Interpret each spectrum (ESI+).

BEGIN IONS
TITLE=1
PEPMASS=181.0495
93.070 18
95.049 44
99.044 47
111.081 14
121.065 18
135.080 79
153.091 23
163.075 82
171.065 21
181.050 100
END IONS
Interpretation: Composition C9H9O4+; not identified further. Retention 124 s.

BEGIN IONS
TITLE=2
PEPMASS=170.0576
99.853 3
111.044 4
112.047 4
127.040 17 C7H6NNa+•
142.058 9
143.939 3
155.034 68 C8H6NNaO+•
170.057 100 C9H9NNaO+ (precursor)
END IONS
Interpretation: Ion C9H9NNaO+, likely [M+Na]+ of C9H9NO; structure open. Another ion of the same compound would help confirm this. Retention 117 s.

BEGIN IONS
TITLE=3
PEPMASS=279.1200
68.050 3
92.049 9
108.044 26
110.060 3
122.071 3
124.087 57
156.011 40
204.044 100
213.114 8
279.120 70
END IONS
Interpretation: Composition C13H20NaO5+; not identified further. Another ion of the same compound would help confirm this. Retention 147 s.

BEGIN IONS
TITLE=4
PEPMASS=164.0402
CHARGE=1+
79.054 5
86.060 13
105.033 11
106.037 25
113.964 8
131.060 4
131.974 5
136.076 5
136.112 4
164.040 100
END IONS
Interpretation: Fragments with one fitting formula: 131.060 C8H7N2+. Retention 176 s.

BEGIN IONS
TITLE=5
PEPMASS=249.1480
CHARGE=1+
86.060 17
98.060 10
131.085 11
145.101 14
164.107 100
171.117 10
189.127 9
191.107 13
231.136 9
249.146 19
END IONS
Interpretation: Composition C15H21O3+; not identified further. Much of the strong signal is not assigned to this ion. Retention 158 s.

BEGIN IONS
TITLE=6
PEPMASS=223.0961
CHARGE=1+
99.044 14 C5H7O2+
109.065 9 C7H9O+
111.080 9 C7H11O+
123.080 10 C8H11O+
135.080 13 C9H11O+ (C3H4O3 lost)
163.112 17
165.091 9 C10H13O2+ (C2H2O2 lost)
205.084 9
205.122 16
223.096 100 C12H15O4+ (precursor)
END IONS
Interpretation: Tentative composition C12H15O4+. Retention 148 s.

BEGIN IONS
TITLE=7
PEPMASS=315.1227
131.049 8 C9H7O+
161.060 46 C10H9O2+
191.071 8 C11H11O3+
192.899 7
195.080 16 C14H11O+
223.075 17 C15H11O2+ (C3H8O3 lost)
251.070 9 C16H11O3+ (C2H8O2 lost)
255.102 31 C16H15O3+ (C2H4O2 lost)
283.096 100 C17H15O4+ (CH4O lost)
315.123 46 C18H19O5+ (precursor)
END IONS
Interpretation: Composition C18H19O5+; not identified further. A better scan would help confirm this. Retention 123 s.

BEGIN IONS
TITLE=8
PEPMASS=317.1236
102.091 100
103.095 47
123.117 22 C9H15+
124.120 13
167.070 15 C9H11O3+
185.082 19 C9H13O4+
194.058 35 C10H10O4+•
197.081 25 C10H13O4+
209.081 31 C11H13O4+
263.093 17
END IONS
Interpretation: Ion C14H21O8+, likely [M+H]+ of C14H20O8; structure open. Retention 129 s.

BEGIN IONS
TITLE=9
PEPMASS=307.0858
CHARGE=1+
87.044 6 C4H7O2+
120.044 7 C7H6NO+
123.079 13 C6H9N3+•
124.087 35 C6H10N3+
136.039 10 C7H6NO2+
148.051 12 C7H6N3O+
184.006 21 C7H6NO3S+
204.044 44 C6H10N3O3S+
241.108 16 C13H13N4O+ (H2O2S lost)
307.085 100 C13H15N4O3S+ (precursor)
END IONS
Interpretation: [M+H]+ of C13H14N4O3S, probably Cc1cc(C)nc(NS(=O)(=O)c2ccc(NC=O)cc2)n1. Retention 142 s.
Possible structures for C13H14N4O3S [M+H]+ (probability): 73% Cc1cc(C)nc(NS(=O)(=O)c2ccc(NC=O)cc2)n1; 27% not listed

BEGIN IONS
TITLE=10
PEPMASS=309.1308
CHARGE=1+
69.953 1
112.993 2
137.095 2 C9H13O+
149.097 2 C10H13O+
229.861 1
233.115 1 C12H18NaO3+ (C2H4O3 lost)
234.086 35 C11H15NaO4+•
251.125 4 C12H20NaO4+ (C2H2O2 lost)
291.157 4
309.130 100 C14H22NaO6+ (precursor)
END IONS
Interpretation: Tentative composition C14H22NaO6+. Retention 163 s.
Possible structures for C14H22O6 [M+Na]+ (probability): 10% COc1cc(CCCO)cc(OC)c1OC(CO)CO; 90% not listed

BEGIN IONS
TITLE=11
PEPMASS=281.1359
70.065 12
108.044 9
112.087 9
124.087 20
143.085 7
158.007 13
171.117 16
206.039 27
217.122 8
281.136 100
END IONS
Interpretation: Fragments with one fitting formula: 171.117 C13H15+, 143.085 C11H11+, 124.087 C6H10N3+, 112.087 C5H10N3+, 108.044 C6H6NO+, 70.065 C4H8N+. Retention 142 s.

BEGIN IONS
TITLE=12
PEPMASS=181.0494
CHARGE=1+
65.039 12 C5H5+
99.044 9 C5H7O2+ (C4H2O2 lost)
107.085 8
121.101 15
135.080 19
163.075 9
163.112 10
164.071 9
171.065 20
181.049 100 C9H9O4+ (precursor)
END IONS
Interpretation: [M+H-H2O]+ of C9H10O5; best candidate, uncertain: Syringic acid, COc1cc(C(=O)O)cc(OC)c1O. Retention 173 s.
Possible structures for C9H10O5 [M+H-H2O]+ (probability): 55% Syringic acid, COc1cc(C(=O)O)cc(OC)c1O; 5% 3-Hydroxy-4,5-dimethoxybenzoic acid, COc1cc(C(=O)O)cc(O)c1OC; 40% not listed

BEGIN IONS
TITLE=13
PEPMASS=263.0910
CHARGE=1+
60.942 7
81.034 67 C5H5O+
109.125 7
128.141 7
131.086 8 C10H11+
159.081 13 C11H11O+
165.855 7
209.815 7
215.033 8 C12H7O4+ (C2H8O lost)
263.091 100 C14H15O5+ (precursor)
END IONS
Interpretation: Composition C14H15O5+; not identified further. A better scan would help confirm this. Retention 129 s.
Possible structures for C14H14O5 [M+H]+ (probability): 12% 5-[(3,4,5-trimethoxyphenyl)methylidene]furan-2-one, COc1cc(C=C2C=CC(=O)O2)cc(OC)c1OC; 88% not listed

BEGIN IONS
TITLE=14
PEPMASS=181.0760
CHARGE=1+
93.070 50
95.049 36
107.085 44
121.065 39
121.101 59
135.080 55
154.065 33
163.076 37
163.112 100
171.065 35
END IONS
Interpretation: Tentative composition C12H9N2+. A better scan would help confirm this. Much of the strong signal is not assigned to this ion. Retention 154 s.

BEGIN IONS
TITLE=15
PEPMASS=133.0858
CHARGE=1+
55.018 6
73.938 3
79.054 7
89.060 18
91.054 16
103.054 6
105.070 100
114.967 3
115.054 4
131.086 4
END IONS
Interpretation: Composition C6H13O3+; not identified further. A better scan would help confirm this. Retention 135 s.

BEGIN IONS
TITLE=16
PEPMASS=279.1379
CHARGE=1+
107.049 22 C7H7O+
117.070 20 C9H9+
124.087 17
181.049 37
204.043 18
211.075 50 C14H11O2+ (C5H8 lost)
225.091 38 C15H13O2+ (C4H6 lost)
233.081 17
237.091 69 C16H13O2+ (C3H6 lost)
279.139 100 C19H19O2+ (precursor)
END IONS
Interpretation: Tentative composition C19H19O2+. Retention 173 s.
Possible structures for C19H18O2 [M+H]+ (probability): 27% Oc1ccc2cc1Oc1ccc(cc1)CCC=CC=CC2; 4% C=C1c2ccc3c(c2CCC1C)OCc1cc(O)ccc1-3; 3% Oc1ccc2cc1-c1cc(ccc1O)CCC=CC=CC2; 66% not listed

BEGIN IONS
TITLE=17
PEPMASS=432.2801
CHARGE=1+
87.044 5 C4H7O2+
89.060 100 C4H9O2+
107.070 3
131.070 2
133.086 62 C6H13O3+
177.112 16 C8H17O4+
415.254 9 C18H39O10+ (NH3 lost)
END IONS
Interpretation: [M+NH4]+ of C18H38O10, probably Nonaethylene glycol, OCCOCCOCCOCCOCCOCCOCCOCCOCCO. Retention 160 s.
Possible structures for C18H38O10 [M+NH4]+ (probability): 88% Nonaethylene glycol, OCCOCCOCCOCCOCCOCCOCCOCCOCCO; 12% not listed

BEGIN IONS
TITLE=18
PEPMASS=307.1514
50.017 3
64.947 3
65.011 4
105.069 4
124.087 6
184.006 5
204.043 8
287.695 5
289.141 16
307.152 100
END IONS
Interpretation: Tentative composition C15H24NaO5+. Retention 149 s.

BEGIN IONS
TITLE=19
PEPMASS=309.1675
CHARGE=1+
57.023 1
251.127 2
291.124 2
291.156 24 C15H24NaO4+ (H2O lost)
309.167 100 C15H26NaO5+ (precursor)
END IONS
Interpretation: Tentative composition C15H26NaO5+. Retention 152 s.

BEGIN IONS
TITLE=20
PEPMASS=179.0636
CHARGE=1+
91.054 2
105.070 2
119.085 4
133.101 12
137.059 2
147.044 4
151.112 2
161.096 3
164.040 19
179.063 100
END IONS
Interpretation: Fragments with one fitting formula: 119.085 C9H11+, 105.070 C8H9+, 91.054 C7H7+. Retention 138 s.

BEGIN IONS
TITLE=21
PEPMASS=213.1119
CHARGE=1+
88.076 4
107.049 41 C7H7O+
125.059 3
135.080 16 C9H11O+ (C2H6O3 lost)
155.070 4 C8H11O3+ (C3H6O lost)
163.039 5
163.075 33 C10H11O2+ (CH6O2 lost)
167.070 100 C9H11O3+ (C2H6O lost)
195.101 19 C11H15O3+ (H2O lost)
213.111 19 C11H17O4+ (precursor)
END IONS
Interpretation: [M+H]+ of C11H16O4; best candidate, uncertain: 4-(3-hydroxypropyl)-2,6-dimethoxyphenol, COc1cc(CCCO)cc(OC)c1O. Retention 127 s.
Possible structures for C11H16O4 [M+H]+ (probability): 68% 4-(3-hydroxypropyl)-2,6-dimethoxyphenol, COc1cc(CCCO)cc(OC)c1O; 32% not listed

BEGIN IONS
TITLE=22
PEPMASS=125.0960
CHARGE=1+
55.055 59 C4H7+ (C4H6O lost)
69.034 19 C4H5O+ (C4H8 lost)
69.070 17 C5H9+ (C3H4O lost)
79.054 28 C6H7+ (C2H6O lost)
81.070 41 C6H9+ (C2H4O lost)
83.049 22 C5H7O+ (C3H6 lost)
84.960 64
97.101 28 C7H13+ (CO lost)
107.085 28 C8H11+ (H2O lost)
125.096 100 C8H13O+ (precursor)
END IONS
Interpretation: Composition C8H13O+; not identified further. May be an in-source fragment. Retention 167 s.

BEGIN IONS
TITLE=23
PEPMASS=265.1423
99.044 12 C5H7O2+
102.091 14
159.080 13 C11H11O+
205.086 14 C12H13O3+ (C3H8O lost)
205.122 14 C13H17O2+ (C2H4O2 lost)
207.101 12 C12H15O3+ (C3H6O lost)
219.101 10 C13H15O3+ (C2H6O lost)
247.096 14
247.132 15 C15H19O3+ (H2O lost)
265.142 100 C15H21O4+ (precursor)
END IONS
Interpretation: Tentative composition C15H21O4+. A better scan would help confirm this. Retention 138 s.

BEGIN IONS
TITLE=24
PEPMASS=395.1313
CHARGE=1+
58.077 5
135.112 6
232.070 29 C11H13NaO4+•
233.079 13 C11H14NaO4+
235.788 6
395.131 100 C17H24NaO9+ (precursor)
END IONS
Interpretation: [M+Na]+ of C17H24O9; a weak lead is Syringin, COc1cc(C=CCO)cc(OC)c1OC1OC(CO)C(O)C(O)C1O or something close to it. Retention 121 s.
Possible structures for C17H24O9 [M+Na]+ (probability): 15% Syringin, COc1cc(C=CCO)cc(OC)c1OC1OC(CO)C(O)C(O)C1O; 9% C=CCc1cc(OC)c(OC2OC(CO)C(O)C(O)C2O)c(OC)c1O (in silico); 6% COc1ccc(C=CCO)c(OC)c1OC1OC(CO)C(O)C(O)C1O; 4% COc1cc(C=CCO)c(OC)c(OC2OC(CO)C(O)C(O)C2O)c1; 66% not listed

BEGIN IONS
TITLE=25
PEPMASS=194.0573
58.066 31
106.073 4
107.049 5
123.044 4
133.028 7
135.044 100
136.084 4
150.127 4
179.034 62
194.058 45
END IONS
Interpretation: Fragments with one fitting formula: 58.066 C3H8N+. Candidate ion formulas, none certain: C6H13NO4P+ 0.13. Retention 131 s.

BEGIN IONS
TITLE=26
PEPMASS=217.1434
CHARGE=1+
55.055 66 C4H7+
57.034 26 C3H5O+
79.054 37 C6H7+
83.086 39 C6H11+
97.101 100 C7H13+
107.085 38 C8H11+
111.044 21 C6H7O2+
125.096 50 C8H13O+ (C3H8O3 lost)
155.070 55 C8H11O3+ (C3H10O lost)
217.143 81 C11H21O4+ (precursor)
END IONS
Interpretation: Tentatively the lipid MG 8:0;O (C11H22O5, [M+H-H2O]+). Retention 165 s.

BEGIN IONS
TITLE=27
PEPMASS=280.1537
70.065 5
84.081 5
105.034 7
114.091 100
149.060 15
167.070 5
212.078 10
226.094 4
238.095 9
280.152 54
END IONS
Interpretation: Fragments with one fitting formula: 167.070 C9H11O3+, 114.091 C6H12NO+, 84.081 C5H10N+, 70.065 C4H8N+. Candidate ion formulas, none certain: C15H22NO4+ 0.34. Retention 171 s.

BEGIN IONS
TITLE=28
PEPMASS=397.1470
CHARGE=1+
58.066 2
133.087 2
149.127 2
185.042 7 C6H10NaO5+
234.087 14 C11H15NaO4+•
235.094 17 C11H16NaO4+
313.670 2
360.129 2
397.147 100 C17H26NaO9+ (precursor)
END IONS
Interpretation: [M+Na]+ of C17H26O9; a weak lead is Dihydrosyringin, COc1cc(CCCO)cc(OC)c1OC1OC(CO)C(O)C(O)C1O or something close to it. Class: Organooxygen compounds. Retention 128 s.
Possible structures for C17H26O9 [M+Na]+ (probability): 51% Dihydrosyringin, COc1cc(CCCO)cc(OC)c1OC1OC(CO)C(O)C(O)C1O; 49% not listed

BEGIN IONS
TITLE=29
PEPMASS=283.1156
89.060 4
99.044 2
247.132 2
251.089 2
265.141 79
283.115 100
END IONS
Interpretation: Composition C12H20NaO6+; not identified further. A better scan would help confirm this. Retention 145 s.

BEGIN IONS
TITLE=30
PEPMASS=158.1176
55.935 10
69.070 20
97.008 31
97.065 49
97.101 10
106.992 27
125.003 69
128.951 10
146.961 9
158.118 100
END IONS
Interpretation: Composition C8H16NO2+; not identified further. A better scan would help confirm this. Retention 120 s.

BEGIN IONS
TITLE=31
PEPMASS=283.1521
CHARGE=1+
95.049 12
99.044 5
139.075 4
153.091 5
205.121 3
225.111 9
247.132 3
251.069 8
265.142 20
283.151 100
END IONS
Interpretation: Mass differences fit H2O to 265.142. Fragments with one fitting formula: 99.044 C5H7O2+, 95.049 C6H7O+. Retention 164 s.

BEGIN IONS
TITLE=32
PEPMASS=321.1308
88.864 2
109.004 2
109.065 2 C7H9O+
121.064 2 C8H9O+
127.038 3 C6H7O3+
145.102 2 C11H13+
155.033 12 C7H7O4+
205.863 2
303.120 5 C15H20NaO5+ (H2O lost)
321.131 100 C15H22NaO6+ (precursor)
END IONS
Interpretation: Tentative composition C15H22NaO6+. Retention 170 s.

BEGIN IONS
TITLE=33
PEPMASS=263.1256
129.070 7 C10H9+
131.086 15 C10H11+
144.057 6 C10H8O+•
157.065 7 C11H9O+
159.080 33 C11H11O+
187.075 16
205.084 8 C10H14NaO3+ (C3H6O lost)
217.122 7
221.082 6
263.126 100 C13H20NaO4+ (precursor)
END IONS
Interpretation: Tentative composition C13H20NaO4+. Another ion of the same compound would help confirm this. Retention 170 s.

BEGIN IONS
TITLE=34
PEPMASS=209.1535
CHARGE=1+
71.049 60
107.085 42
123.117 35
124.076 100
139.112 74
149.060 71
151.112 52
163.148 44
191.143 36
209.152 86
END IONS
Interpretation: Mass differences fit H2O to 191.143, CH2O2 to 163.148. Fragments with one fitting formula: 163.148 C12H19+, 151.112 C10H15O+, 139.112 C9H15O+, 123.117 C9H15+, 107.085 C8H11+, 71.049 C4H7O+. Retention 160 s.

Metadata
Source given for the study: environmental samples
Mass spectrometer: Q Exactive
Preparation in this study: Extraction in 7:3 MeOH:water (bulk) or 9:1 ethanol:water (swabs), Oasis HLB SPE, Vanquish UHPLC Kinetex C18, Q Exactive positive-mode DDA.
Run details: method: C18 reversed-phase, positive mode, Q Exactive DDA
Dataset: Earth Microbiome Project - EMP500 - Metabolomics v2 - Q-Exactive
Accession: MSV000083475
